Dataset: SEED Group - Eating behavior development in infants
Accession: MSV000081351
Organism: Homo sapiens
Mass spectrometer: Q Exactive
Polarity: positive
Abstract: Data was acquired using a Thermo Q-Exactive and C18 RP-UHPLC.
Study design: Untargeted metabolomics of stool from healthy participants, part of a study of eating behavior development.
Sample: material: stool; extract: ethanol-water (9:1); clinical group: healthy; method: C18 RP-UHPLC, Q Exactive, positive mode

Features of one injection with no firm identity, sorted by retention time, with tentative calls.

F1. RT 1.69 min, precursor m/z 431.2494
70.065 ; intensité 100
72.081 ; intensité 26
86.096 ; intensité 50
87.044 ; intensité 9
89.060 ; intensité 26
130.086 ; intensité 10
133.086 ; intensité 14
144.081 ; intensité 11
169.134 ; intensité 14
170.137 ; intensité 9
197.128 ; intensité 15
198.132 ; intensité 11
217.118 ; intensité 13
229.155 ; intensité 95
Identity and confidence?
Ion formula probably C19H35N4O7+. This scan alone may not settle the call.
Peak assignments: m/z 229.155 C11H21N2O3+; m/z 217.118 C9H17N2O4+; m/z 197.128 C10H17N2O2+; m/z 169.134 C9H17N2O+; m/z 144.081 C10H10N+; m/z 130.086 C6H12NO2+; m/z 89.060 C4H9O2+; m/z 87.044 C4H7O2+; m/z 86.096 C5H12N+; m/z 72.081 C4H10N+; m/z 70.065 C4H8N+

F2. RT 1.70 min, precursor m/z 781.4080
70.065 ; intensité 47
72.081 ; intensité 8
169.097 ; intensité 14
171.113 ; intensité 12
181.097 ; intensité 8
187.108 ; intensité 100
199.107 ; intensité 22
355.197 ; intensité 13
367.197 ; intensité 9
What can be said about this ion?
Ion formula probably C35H57N8O12+.
Peak assignments: m/z 199.107 C9H15N2O3+; m/z 187.108 C8H15N2O3+; m/z 181.097 C9H13N2O2+; m/z 171.113 C8H15N2O2+; m/z 169.097 C8H13N2O2+; m/z 72.081 C4H10N+; m/z 70.065 C4H8N+

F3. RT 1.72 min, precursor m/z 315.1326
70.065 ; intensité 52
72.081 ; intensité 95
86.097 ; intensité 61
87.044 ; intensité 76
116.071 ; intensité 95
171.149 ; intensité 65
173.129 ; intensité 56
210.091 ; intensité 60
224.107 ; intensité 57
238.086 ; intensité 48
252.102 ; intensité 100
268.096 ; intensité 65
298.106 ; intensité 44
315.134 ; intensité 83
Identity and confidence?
Reads as metal adduct ion.

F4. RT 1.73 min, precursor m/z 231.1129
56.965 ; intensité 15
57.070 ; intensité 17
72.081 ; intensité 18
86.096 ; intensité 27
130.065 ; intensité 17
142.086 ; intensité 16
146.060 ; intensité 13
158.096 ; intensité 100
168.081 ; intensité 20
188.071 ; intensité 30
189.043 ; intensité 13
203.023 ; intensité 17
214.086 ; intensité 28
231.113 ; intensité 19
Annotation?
Likely Tetrahydroharman-3-carboxylic acid, CC1NC(C(=O)O)Cc2c1[nH]c1ccccc21 (C13H14N2O2, [M+H]+). Class: Harmala alkaloids.
Peak assignments: m/z 231.113 C13H15N2O2+ (precursor); m/z 214.086 C13H12NO2+ (loss of NH3); m/z 188.071 C11H10NO2+ (loss of C2H5N); m/z 168.081 C12H10N+ (loss of CH5NO2); m/z 158.096 C11H12N+ (loss of C2H3NO2); m/z 146.060 C9H8NO+ (loss of C4H7NO); m/z 142.086 C7H12NO2+ (loss of C6H3N); m/z 130.065 C9H8N+ indolylmethyl (quinolinium); m/z 72.081 C4H10N+; m/z 57.070 C4H9+
Possible structures for C13H14N2O2 [M+H]+ (probability): 0.85 Tetrahydroharman-3-carboxylic acid, CC1NC(C(=O)O)Cc2c1[nH]c1ccccc21; 0.15 something else

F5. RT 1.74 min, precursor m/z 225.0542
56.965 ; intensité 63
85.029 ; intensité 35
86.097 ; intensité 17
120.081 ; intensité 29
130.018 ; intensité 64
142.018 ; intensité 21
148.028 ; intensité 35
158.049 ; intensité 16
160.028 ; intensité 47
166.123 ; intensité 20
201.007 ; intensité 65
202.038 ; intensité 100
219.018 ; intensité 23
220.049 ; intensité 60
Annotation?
Reads as calcium adduct ion (CaC8H13N2O3+).

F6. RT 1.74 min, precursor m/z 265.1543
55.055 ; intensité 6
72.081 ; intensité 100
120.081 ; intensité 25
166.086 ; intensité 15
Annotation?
[M+H]+ of C14H20N2O3; probably Valylphenylalanine, CC(C)C(N)C(=O)NC(Cc1ccccc1)C(=O)O or a near isomer. Class: Carboxylic acids and derivatives.
Peak assignments: m/z 166.086 C9H12NO2+ (loss of C5H9NO); m/z 120.081 C8H10N+; m/z 72.081 C4H10N+; m/z 55.055 C4H7+
Possible structures for C14H20N2O3 [M+H]+ (probability): 0.77 Valylphenylalanine, CC(C)C(N)C(=O)NC(Cc1ccccc1)C(=O)O; 0.23 something else

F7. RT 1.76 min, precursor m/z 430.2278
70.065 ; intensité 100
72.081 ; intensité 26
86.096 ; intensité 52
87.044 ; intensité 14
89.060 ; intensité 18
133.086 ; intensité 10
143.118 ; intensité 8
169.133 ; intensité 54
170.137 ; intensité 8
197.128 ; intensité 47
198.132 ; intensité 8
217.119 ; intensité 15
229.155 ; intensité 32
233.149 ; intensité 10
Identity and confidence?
Ion formula probably C18H32N5O7+. This scan alone may not settle the call.
Peak assignments: m/z 233.149 C10H21N2O4+; m/z 229.155 C11H21N2O3+; m/z 217.119 C9H17N2O4+; m/z 197.128 C10H17N2O2+; m/z 169.133 C9H17N2O+; m/z 143.118 C7H15N2O+; m/z 89.060 C4H9O2+; m/z 87.044 C4H7O2+; m/z 86.096 C5H12N+; m/z 72.081 C4H10N+; m/z 70.065 C4H8N+

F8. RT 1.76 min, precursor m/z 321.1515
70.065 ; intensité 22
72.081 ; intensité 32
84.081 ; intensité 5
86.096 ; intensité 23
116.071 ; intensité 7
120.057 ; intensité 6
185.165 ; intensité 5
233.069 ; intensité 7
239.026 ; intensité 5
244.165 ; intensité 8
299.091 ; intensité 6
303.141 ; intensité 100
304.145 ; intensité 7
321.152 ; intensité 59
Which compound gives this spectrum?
Neutral losses: H2O to 303.141. Low-mass fragments fit 116.071 C5H10NO2+, 86.096 C5H12N+, 84.081 C5H10N+, 72.081 C4H10N+, 70.065 C4H8N+. Often a marker: 86.096 (leucine or isoleucine immonium), 70.065 (proline immonium); isomers are possible. No confident formula. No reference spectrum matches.

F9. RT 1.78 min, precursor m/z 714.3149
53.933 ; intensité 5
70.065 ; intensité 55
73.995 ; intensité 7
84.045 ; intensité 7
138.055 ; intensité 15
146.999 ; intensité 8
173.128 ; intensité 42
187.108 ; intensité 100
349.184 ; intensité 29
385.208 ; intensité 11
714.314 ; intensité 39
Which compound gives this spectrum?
Low-mass fragments fit 173.128 C8H17N2O2+, 138.055 C7H8NO2+, 84.045 C4H6NO+, 70.065 C4H8N+. Often a marker: 70.065 (proline immonium); isomers are possible. No confident formula. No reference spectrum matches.

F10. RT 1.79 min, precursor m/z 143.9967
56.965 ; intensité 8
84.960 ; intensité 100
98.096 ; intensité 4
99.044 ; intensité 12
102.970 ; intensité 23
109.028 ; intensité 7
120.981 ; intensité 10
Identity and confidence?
Low-mass fragments fit 109.028 C6H5O2+. No confident formula. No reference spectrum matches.

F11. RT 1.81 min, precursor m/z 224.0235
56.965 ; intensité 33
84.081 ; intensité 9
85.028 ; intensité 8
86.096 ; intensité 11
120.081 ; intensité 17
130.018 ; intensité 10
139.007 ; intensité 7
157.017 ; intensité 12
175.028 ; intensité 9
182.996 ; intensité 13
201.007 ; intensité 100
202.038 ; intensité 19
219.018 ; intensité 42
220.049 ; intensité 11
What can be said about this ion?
Reads as calcium adduct ion (CaC8H10NO4+).

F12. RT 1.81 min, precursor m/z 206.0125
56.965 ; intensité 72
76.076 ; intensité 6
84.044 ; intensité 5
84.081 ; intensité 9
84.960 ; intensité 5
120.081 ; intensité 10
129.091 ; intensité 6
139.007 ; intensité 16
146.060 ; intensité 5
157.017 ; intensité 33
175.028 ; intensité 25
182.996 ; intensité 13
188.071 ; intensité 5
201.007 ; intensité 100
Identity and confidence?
Reads as calcium adduct ion (CaC8H8NO3+).

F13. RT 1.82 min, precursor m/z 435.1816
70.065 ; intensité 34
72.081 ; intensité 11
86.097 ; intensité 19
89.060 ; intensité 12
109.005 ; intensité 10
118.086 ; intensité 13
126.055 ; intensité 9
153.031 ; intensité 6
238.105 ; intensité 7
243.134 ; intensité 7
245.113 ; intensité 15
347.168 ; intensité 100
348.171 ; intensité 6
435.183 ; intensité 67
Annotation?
Low-mass fragments fit 126.055 C6H8NO2+, 118.086 C5H12NO2+, 89.060 C4H9O2+, 86.097 C5H12N+, 72.081 C4H10N+, 70.065 C4H8N+. Often a marker: 86.097 (leucine or isoleucine immonium), 70.065 (proline immonium); isomers are possible. No confident formula. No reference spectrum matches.

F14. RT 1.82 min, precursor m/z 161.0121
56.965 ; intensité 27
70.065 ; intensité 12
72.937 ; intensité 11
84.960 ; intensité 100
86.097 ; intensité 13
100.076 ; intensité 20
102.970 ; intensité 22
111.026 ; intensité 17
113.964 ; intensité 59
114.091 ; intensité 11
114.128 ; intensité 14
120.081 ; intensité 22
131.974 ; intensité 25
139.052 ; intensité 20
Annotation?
Reads as calcium adduct ion (CaC4H9O4+).

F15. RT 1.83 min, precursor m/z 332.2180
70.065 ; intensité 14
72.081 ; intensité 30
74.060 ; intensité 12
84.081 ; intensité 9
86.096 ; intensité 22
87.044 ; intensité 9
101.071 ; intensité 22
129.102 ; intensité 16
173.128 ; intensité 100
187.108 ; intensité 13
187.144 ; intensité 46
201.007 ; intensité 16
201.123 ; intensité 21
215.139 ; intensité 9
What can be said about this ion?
Ion C15H30N3O5+, likely [M+H]+ of C15H29N3O5; structure open.
Peak assignments: m/z 215.139 C10H19N2O3+; m/z 201.123 C9H17N2O3+; m/z 187.144 C9H19N2O2+; m/z 187.108 C8H15N2O3+; m/z 173.128 C8H17N2O2+; m/z 129.102 C6H13N2O+; m/z 101.071 C4H9N2O+; m/z 87.044 C4H7O2+; m/z 86.096 C5H12N+; m/z 84.081 C5H10N+; m/z 74.060 C3H8NO+; m/z 72.081 C4H10N+; m/z 70.065 C4H8N+
Possible structures for C15H29N3O5 [M+H]+ (probability): 0.19 Thr-Val-Ile, CCC(C)C(NC(=O)C(NC(=O)C(N)C(C)O)C(C)C)C(=O)O; 0.17 Thr-Val-Leu, CC(C)CC(NC(=O)C(NC(=O)C(N)C(C)O)C(C)C)C(=O)O; 0.64 something else

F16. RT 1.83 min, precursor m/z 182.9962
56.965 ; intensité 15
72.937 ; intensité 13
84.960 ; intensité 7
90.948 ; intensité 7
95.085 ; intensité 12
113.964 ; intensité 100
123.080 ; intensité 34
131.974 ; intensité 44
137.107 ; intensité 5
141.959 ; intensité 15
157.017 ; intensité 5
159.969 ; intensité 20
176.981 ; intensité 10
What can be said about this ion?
Reads as iron adduct ion (FeC4H7N4O+).

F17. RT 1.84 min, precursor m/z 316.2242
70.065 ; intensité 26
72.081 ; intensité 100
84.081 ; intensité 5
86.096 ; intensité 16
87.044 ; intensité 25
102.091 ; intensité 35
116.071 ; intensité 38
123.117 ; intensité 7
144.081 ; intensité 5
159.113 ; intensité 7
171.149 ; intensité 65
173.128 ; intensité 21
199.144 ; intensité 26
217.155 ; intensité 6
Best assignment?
Tentatively CC(C)C(N)C(=O)NC(C(=O)NC(C(=O)O)C(C)C)C(C)C or a related isomer (C15H29N3O4, [M+H]+). Class: Polypeptides.
Peak assignments: m/z 217.155 C10H21N2O3+ (loss of C5H9NO); m/z 199.144 C10H19N2O2+; m/z 173.128 C8H17N2O2+; m/z 171.149 C9H19N2O+; m/z 159.113 C7H15N2O2+; m/z 144.081 C10H10N+; m/z 123.117 C9H15+; m/z 116.071 C5H10NO2+; m/z 102.091 C5H12NO+; m/z 87.044 C4H7O2+; m/z 86.096 C5H12N+; m/z 84.081 C5H10N+; m/z 72.081 C4H10N+; m/z 70.065 C4H8N+
Possible structures for C15H29N3O4 [M+H]+ (probability): 0.67 CC(C)C(N)C(=O)NC(C(=O)NC(C(=O)O)C(C)C)C(C)C; 0.33 something else

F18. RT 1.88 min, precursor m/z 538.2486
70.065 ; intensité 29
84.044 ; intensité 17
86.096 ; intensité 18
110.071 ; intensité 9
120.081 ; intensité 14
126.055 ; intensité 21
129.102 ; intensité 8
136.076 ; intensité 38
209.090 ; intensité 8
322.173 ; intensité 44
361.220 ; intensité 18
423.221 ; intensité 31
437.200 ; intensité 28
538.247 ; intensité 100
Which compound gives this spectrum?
Ion C22H37N5NaO9+, likely [M+Na]+ of C22H37N5O9; structure open. Class: Polypeptides. Another ion of the same compound would help confirm this.
Peak assignments: m/z 538.247 C22H37N5NaO9+ (precursor); m/z 437.200 C18H30N4NaO7+; m/z 423.221 C18H32N4NaO6+; m/z 209.090 C8H14N2NaO3+; m/z 136.076 C8H10NO+; m/z 129.102 C6H13N2O+; m/z 126.055 C6H8NO2+; m/z 120.081 C8H10N+; m/z 110.071 C5H8N3+; m/z 86.096 C5H12N+; m/z 84.044 C4H6NO+; m/z 70.065 C4H8N+

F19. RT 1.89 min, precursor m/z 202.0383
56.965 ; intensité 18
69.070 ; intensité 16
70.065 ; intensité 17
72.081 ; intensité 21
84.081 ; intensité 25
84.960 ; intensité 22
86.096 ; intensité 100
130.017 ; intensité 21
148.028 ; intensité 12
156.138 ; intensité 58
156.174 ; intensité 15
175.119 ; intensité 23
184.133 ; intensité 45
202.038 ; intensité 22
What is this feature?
Low-mass fragments fit 70.065 C4H8N+, 69.070 C5H9+. Often a marker: 70.065 (proline immonium); isomers are possible. No confident formula. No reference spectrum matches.

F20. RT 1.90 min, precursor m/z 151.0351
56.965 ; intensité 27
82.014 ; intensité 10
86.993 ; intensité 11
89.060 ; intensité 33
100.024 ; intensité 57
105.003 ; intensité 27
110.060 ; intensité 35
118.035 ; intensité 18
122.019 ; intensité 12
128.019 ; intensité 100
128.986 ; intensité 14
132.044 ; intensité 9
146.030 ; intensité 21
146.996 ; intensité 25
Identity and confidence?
Reads as magnesium adduct ion (MgC5H7N2O2+). This scan alone may not settle the call.

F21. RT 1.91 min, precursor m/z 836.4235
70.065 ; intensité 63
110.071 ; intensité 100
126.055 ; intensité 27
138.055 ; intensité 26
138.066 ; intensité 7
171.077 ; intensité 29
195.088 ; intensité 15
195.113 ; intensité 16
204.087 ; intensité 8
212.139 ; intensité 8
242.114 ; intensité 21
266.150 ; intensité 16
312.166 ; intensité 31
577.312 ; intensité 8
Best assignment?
Low-mass fragments fit 171.077 C7H11N2O3+, 138.066 C6H8N3O+, 138.055 C7H8NO2+, 126.055 C6H8NO2+, 110.071 C5H8N3+, 70.065 C4H8N+. Often a marker: 110.071 (histidine immonium), 70.065 (proline immonium); isomers are possible. No confident formula. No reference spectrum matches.

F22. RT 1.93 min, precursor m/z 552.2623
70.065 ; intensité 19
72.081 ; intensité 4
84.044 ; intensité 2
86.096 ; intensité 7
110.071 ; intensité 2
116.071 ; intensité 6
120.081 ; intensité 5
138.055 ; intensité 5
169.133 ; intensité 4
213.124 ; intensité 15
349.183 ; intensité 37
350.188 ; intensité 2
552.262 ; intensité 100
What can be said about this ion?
Neutral losses: C8H13NO5 to 349.183. Low-mass fragments fit 169.133 C9H17N2O+, 138.055 C7H8NO2+, 120.081 C8H10N+, 116.071 C5H10NO2+, 86.096 C5H12N+, 72.081 C4H10N+, 70.065 C4H8N+. Often a marker: 86.096 (leucine or isoleucine immonium), 70.065 (proline immonium); isomers are possible. No confident formula. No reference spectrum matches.

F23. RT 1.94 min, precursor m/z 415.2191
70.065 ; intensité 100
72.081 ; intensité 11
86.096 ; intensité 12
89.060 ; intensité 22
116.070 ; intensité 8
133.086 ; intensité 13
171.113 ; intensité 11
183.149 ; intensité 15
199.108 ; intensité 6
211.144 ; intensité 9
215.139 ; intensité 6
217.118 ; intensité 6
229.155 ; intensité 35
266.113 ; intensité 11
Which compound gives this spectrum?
Ion formula probably C18H31N4O7+. This scan alone may not settle the call.
Peak assignments: m/z 266.113 C12H16N3O4+; m/z 229.155 C11H21N2O3+; m/z 217.118 C9H17N2O4+; m/z 215.139 C10H19N2O3+; m/z 211.144 C11H19N2O2+; m/z 199.108 C9H15N2O3+; m/z 183.149 C10H19N2O+; m/z 171.113 C8H15N2O2+; m/z 116.070 C5H10NO2+; m/z 89.060 C4H9O2+; m/z 86.096 C5H12N+; m/z 72.081 C4H10N+; m/z 70.065 C4H8N+

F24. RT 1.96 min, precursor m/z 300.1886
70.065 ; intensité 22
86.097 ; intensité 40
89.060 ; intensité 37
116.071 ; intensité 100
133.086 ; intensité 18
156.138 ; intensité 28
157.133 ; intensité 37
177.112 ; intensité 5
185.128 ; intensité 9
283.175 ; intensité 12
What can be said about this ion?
Low-mass fragments fit 157.133 C8H17N2O+, 156.138 C9H18NO+, 116.071 C5H10NO2+, 89.060 C4H9O2+, 86.097 C5H12N+, 70.065 C4H8N+. Often a marker: 89.060 (polyethylene glycol unit), 86.097 (leucine or isoleucine immonium), 70.065 (proline immonium); isomers are possible. No confident formula. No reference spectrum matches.

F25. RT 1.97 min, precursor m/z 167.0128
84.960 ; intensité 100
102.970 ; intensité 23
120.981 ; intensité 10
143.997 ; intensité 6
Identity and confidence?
Reads as inorganic or metal-containing ion.

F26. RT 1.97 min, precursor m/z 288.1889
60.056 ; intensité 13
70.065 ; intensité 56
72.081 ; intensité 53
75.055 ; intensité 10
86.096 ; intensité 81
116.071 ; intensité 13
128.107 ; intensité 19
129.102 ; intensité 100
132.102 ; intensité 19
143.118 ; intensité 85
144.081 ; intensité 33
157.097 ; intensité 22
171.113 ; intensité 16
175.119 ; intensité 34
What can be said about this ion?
Low-mass fragments fit 132.102 C6H14NO2+, 86.096 C5H12N+, 75.055 C2H7N2O+, 72.081 C4H10N+, 70.065 C4H8N+. Often a marker: 86.096 (leucine or isoleucine immonium), 70.065 (proline immonium); isomers are possible. No confident formula. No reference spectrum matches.

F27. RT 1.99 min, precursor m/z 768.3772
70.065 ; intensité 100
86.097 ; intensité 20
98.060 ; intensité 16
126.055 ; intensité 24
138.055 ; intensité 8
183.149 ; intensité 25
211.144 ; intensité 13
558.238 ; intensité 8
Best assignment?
Low-mass fragments fit 138.055 C7H8NO2+, 126.055 C6H8NO2+, 98.060 C5H8NO+, 86.097 C5H12N+, 70.065 C4H8N+. Often a marker: 86.097 (leucine or isoleucine immonium), 70.065 (proline immonium); isomers are possible. No confident formula. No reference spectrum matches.

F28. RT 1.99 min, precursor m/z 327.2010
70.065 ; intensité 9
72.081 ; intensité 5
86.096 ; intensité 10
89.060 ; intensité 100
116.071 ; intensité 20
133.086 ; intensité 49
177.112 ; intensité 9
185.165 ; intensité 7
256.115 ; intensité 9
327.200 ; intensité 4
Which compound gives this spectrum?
Low-mass fragments fit 116.071 C5H10NO2+, 89.060 C4H9O2+, 86.096 C5H12N+, 72.081 C4H10N+, 70.065 C4H8N+. Often a marker: 89.060 (polyethylene glycol unit); isomers are possible. No confident formula. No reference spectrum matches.

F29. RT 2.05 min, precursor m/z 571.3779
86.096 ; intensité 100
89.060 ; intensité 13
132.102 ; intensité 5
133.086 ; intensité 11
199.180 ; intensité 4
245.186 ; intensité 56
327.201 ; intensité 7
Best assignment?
Low-mass fragments fit 89.060 C4H9O2+, 86.096 C5H12N+. Often a marker: 86.096 (leucine or isoleucine immonium); isomers are possible. No confident formula. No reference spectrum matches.
